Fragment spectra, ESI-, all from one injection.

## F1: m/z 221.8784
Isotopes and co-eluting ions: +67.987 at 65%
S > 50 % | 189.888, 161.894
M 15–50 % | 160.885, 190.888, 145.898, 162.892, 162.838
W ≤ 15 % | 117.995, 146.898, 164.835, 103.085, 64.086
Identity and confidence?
Likely inorganic or metal-containing ion. Estimated probability 0.80. Observed at 2106 s. Collision energy 21.5.

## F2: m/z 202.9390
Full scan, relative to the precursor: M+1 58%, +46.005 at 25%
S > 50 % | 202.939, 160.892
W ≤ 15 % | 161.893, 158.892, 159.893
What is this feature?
Likely inorganic or metal-containing ion. Estimated probability 0.80. Observed at 2107 s. Collision energy 21.5.

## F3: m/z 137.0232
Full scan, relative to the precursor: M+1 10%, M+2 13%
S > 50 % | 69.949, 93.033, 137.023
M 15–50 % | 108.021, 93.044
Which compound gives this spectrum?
Likely inorganic or metal-containing ion. This scan alone may not settle the call. Estimated probability 0.78. Observed at 2107 s. Collision energy 21.5.

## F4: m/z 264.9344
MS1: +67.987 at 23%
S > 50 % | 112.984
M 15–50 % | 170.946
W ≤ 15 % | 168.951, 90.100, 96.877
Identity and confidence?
Likely inorganic or metal-containing ion. Estimated probability 0.80. Observed at 2107 s. Collision energy 21.5.

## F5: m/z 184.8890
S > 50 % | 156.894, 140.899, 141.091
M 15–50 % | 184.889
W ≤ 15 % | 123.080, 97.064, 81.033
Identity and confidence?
Losses from the precursor: CO to 156.894, CO2 to 140.899. The spectrum may be mixed. Observed at 2107 s. Collision energy 21.5.

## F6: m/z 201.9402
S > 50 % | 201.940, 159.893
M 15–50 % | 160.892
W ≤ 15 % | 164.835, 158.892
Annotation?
Likely inorganic or metal-containing ion. Estimated probability 0.80. Observed at 2107 s. Collision energy 21.5.

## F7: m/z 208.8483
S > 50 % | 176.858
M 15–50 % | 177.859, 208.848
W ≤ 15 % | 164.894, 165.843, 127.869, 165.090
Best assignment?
Likely inorganic or metal-containing ion. Estimated probability 0.80. Observed at 2108 s. Collision energy 21.5.

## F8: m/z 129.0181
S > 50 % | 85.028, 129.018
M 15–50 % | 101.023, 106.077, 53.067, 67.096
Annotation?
Likely inorganic or metal-containing ion. This scan alone may not settle the call. Estimated probability 0.78. The spectrum may be mixed. Observed at 2108 s. Collision energy 21.5.

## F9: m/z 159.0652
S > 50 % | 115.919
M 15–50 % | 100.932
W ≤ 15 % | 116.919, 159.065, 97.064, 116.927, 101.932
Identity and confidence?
Likely inorganic or metal-containing ion. Estimated probability 0.80. The spectrum may be mixed. Observed at 2108 s. Collision energy 21.5.

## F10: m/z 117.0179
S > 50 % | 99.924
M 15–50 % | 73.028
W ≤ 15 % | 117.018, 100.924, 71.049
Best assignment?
Likely inorganic or metal-containing ion. Estimated probability 0.80. The spectrum may be mixed. Observed at 2108 s. Collision energy 21.5.

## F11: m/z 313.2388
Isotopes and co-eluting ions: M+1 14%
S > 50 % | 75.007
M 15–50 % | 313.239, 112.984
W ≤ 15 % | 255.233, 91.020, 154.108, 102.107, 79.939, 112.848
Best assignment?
C18H33O4-; most likely C18H34O4 as [M-H]-. No structure assigned. Much of the strong signal is not assigned to this ion. Observed at 2108 s. Collision energy 21.5.

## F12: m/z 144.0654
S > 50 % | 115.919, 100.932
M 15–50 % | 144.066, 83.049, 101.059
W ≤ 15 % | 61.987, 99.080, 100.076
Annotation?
Likely inorganic or metal-containing ion. Estimated probability 0.80. Observed at 2108 s. Collision energy 21.5.

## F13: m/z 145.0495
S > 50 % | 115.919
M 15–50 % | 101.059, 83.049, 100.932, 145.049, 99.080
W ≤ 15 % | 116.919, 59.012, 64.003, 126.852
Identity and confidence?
Likely inorganic or metal-containing ion. This scan alone may not settle the call. Estimated probability 0.78. The spectrum may be mixed. Observed at 2109 s. Collision energy 21.5.

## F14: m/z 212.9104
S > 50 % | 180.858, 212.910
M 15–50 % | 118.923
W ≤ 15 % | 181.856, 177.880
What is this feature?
Likely inorganic or metal-containing ion. Estimated probability 0.80. The spectrum may be mixed. Observed at 2109 s. Collision energy 21.5.

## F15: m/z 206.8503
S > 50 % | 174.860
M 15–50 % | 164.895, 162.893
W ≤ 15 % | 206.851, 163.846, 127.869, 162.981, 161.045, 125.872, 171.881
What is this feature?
Likely inorganic or metal-containing ion. Estimated probability 0.80. The spectrum may be mixed. Observed at 2110 s. Collision energy 21.5.

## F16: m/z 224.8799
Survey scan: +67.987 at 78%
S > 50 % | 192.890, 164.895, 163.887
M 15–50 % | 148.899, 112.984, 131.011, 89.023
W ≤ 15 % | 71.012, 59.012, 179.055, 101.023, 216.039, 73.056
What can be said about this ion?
Likely inorganic or metal-containing ion. Estimated probability 0.80. Observed at 2110 s. Collision energy 21.5.

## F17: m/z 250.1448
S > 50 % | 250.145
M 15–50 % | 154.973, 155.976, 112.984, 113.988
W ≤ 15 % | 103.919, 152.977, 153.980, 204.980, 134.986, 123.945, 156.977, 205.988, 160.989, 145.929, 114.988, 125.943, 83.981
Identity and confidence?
Likely inorganic or metal-containing ion. Estimated probability 0.80. The spectrum may be mixed. Observed at 2110 s. Collision energy 21.5.

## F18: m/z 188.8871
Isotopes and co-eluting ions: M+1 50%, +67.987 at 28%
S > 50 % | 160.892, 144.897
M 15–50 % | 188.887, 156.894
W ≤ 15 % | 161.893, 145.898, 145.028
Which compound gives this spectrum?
Likely inorganic or metal-containing ion. Estimated probability 0.80. Observed at 2110 s. Collision energy 21.5.

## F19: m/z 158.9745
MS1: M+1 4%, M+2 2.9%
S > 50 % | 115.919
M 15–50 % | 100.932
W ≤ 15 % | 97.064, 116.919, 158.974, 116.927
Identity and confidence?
Likely inorganic or metal-containing ion. Estimated probability 0.80. Observed at 2111 s. Collision energy 21.5.

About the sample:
Sample origin: Solanum lycopersicum
Acquired on: Thermo Q Exactive Plus Orbitrap
Study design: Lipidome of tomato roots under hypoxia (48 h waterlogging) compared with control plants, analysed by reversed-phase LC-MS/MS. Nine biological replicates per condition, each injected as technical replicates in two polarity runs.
Method: C30 reversed phase, negative mode
Treatment: control (no waterlogging)
Material: roots
Strain: Moneymaker
Extract: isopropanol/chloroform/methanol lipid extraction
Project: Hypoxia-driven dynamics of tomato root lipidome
